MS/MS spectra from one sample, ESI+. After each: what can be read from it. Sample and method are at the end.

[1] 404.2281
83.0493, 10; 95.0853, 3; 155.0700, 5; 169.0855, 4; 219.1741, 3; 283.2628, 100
Low-mass fragments fit 83.0493 C5H7O+. Candidate ion formulas, none certain: C20H38NO3S2+, score 0.20. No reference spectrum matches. Retention 10.1 min.

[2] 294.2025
81.0701, 6 [C6H9+]; 91.0542, 4 [C7H7+]; 93.0698, 4 [C7H9+]; 95.0856, 6 [C7H11+]; 99.0804, 5 [C6H11O+]; 105.0697, 4 [C8H9+]; 107.0854, 6 [C8H11+]; 109.1011, 4 [C8H13+]; 119.0855, 5 [C9H11+]; 121.1010, 4 [C9H13+]; 133.1012, 9 [C10H13+]; 135.1166, 3 [C10H15+]; 145.1010, 3 [C11H13+]; 147.1172, 5 [C11H15+]; 151.1113, 4 [C10H15O+]; 159.1161, 4 [C12H15+]; 160.1204, 5; 161.1329, 5 [C12H17+]; 170.1178, 3 [C9H16NO2+]; 171.1381, 19 [C10H19O2+]; 172.1198, 4; 173.1324, 15 [C13H17+]; 174.1358, 32; 175.1480, 4 [C13H19+]; 179.1428, 5 [C12H19O+]; 199.1480, 3 [C15H19+ loss of H10NNaO3]; 200.1516, 20; 215.1619, 5; 217.1426, 7; 219.1733, 4; 231.2109, 7; 241.1951, 3; 249.2219, 5; 259.1870, 29; 277.2159, 15; 294.2033, 100 [C15H29NNaO3+ (precursor)]
C15H29NNaO3+; most likely C15H29NO3 as [M+Na]+. No structure assigned. Another ion of the same compound would help confirm this. Retention 10.1 min.

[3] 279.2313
79.0544, 13 [C6H7+]; 81.0700, 100 [C6H9+]; 83.0855, 12 [C6H11+]; 85.0648, 16 [C5H9O+]; 85.1015, 18 [C6H13+]; 91.0543, 14 [C7H7+]; 93.0699, 32 [C7H9+]; 95.0855, 87 [C7H11+]; 97.0648, 10 [C6H9O+]; 99.0802, 14 [C6H11O+]; 105.0700, 11 [C8H9+]; 107.0855, 30 [C8H11+]; 109.1012, 56 [C8H13+]; 113.0960, 22 [C7H13O+]; 119.0856, 11 [C9H11+]; 121.1012, 30 [C9H13+]; 123.0803, 10 [C8H11O+]; 123.1167, 27 [C9H15+]; 131.0854, 15 [C10H11+]; 133.1009, 23 [C10H13+]; 135.1167, 25 [C10H15+]; 137.1325, 14 [C10H17+]; 145.1013, 17 [C11H13+]; 147.1168, 14 [C11H15+]; 149.1326, 13 [C11H17+]; 159.1163, 14; 161.1322, 11 [C12H17+]; 173.1326, 13; 219.0573, 13; 219.1748, 11 [C15H23O+ loss of C3H8O]; 223.1326, 23; 234.1861, 11; 243.2108, 10 [C18H27+ loss of 2 H2O]; 261.1845, 13; 261.2207, 17 [C18H29O+ loss of H2O]; 279.2313, 80 [C18H31O2+ (precursor)]
Likely the lipid FA 18:3 (C18H30O2, [M+H]+). Retention 10.1 min.
